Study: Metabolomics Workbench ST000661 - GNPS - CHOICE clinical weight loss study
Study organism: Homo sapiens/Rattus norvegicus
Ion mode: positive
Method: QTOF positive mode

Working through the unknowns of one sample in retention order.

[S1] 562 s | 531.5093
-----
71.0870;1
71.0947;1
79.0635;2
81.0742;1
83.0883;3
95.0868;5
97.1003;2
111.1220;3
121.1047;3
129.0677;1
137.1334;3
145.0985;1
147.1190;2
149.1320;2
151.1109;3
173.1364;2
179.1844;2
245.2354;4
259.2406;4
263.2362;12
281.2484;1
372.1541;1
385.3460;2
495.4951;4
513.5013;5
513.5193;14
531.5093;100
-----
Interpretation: Mass differences fit H2O to 513.5013. By mass alone: 149.1320 C11H17+, 137.1334 C10H17+.

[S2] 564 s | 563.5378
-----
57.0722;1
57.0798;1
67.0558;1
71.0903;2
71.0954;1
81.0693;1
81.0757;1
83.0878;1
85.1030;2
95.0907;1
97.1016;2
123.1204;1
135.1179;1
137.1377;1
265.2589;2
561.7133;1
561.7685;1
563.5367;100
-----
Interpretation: By mass alone: 135.1179 C10H15+, 97.1016 C7H13+, 81.0693 C6H9+.

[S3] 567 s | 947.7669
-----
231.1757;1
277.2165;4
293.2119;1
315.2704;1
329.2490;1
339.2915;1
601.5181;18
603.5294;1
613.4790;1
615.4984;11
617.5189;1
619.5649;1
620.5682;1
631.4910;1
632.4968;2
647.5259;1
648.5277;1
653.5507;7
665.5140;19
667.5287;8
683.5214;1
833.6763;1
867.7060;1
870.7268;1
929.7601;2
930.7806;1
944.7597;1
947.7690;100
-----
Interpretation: Tentative composition C59H104NaO7+. (p = 0.56).
Peak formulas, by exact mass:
231.1757: C16H23O+
277.2165: C18H29O2+
329.2490: C22H33O2+
339.2915: C21H39O3+
683.5214: C41H72NaO6+
929.7601: C59H102NaO6+ loss of H2O
947.7690: C59H104NaO7+ (precursor)
Ranked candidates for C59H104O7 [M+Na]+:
CCCCCCCCCCC=CCCCCCCCCCCCC(=O)OCC1OC(OC2CCC3(C)C(=CCC4C3CCC3(C)C(C(C)CCC(CC)C(C)C)CCC43)C2)C(O)C(O)C1O: 15%
CCCCCCCCCCCCCCCCCCCCCCCCC(=O)OCC1OC(OC2CCC3(C)C(=CCC4C3CCC3(C)C(C(C)C=CC(C)C(C)C)CCC43)C2)C(O)C(O)C1O: 8%
CCCCCCCCCCC=CCCCCCCCCCCCCCC(=O)OCC1OC(OC2CCC3(C)C(=CCC4C3CCC3(C)C(C(C)CCCC(C)C)CCC43)C2)C(O)C(O)C1O: 8%
none of these: 69%

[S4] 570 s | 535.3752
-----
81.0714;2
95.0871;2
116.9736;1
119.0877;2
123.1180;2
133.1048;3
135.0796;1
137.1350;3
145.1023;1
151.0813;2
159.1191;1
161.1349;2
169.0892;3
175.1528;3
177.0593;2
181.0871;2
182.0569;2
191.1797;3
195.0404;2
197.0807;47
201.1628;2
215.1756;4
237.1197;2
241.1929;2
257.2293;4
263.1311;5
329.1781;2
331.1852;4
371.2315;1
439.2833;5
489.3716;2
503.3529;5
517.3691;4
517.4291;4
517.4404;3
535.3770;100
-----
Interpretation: Ranked ion formulas (unconfirmed): C27H55N2O6S+ (72% of fragment height).

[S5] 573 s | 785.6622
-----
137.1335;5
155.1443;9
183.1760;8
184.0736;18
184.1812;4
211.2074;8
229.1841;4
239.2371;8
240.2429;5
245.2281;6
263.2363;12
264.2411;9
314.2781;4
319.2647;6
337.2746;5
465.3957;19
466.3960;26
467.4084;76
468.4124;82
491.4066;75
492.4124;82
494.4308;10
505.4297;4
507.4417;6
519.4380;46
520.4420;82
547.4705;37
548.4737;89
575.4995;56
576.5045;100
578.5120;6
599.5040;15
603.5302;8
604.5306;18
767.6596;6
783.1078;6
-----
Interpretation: Tentative composition C50H89O6+.

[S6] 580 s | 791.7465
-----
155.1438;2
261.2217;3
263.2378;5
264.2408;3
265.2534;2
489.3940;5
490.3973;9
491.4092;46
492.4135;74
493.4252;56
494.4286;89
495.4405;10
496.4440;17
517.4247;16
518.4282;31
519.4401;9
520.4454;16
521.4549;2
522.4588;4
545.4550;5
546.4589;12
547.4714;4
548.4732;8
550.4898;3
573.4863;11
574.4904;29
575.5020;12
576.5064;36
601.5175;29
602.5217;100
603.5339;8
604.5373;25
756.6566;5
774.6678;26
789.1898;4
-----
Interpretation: Tentative composition C51H99O5+.

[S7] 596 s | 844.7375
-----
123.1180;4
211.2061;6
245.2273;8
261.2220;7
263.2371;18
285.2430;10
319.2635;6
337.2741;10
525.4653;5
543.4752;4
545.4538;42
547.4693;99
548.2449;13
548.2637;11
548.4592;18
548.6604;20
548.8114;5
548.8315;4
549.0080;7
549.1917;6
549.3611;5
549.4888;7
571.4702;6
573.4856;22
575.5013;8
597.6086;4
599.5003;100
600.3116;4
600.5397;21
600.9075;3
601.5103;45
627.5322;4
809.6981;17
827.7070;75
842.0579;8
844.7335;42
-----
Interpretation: Composition C53H98NO6+; not identified further.

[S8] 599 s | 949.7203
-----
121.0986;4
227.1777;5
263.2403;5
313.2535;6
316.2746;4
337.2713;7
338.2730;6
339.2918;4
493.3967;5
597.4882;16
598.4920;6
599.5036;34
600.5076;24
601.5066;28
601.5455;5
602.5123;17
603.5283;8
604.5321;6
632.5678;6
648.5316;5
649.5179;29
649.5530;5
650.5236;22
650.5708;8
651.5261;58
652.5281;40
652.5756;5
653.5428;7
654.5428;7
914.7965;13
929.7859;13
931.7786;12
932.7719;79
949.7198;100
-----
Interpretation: Tentative composition C61H98NaO6+. Another ion of the same compound would help confirm this.
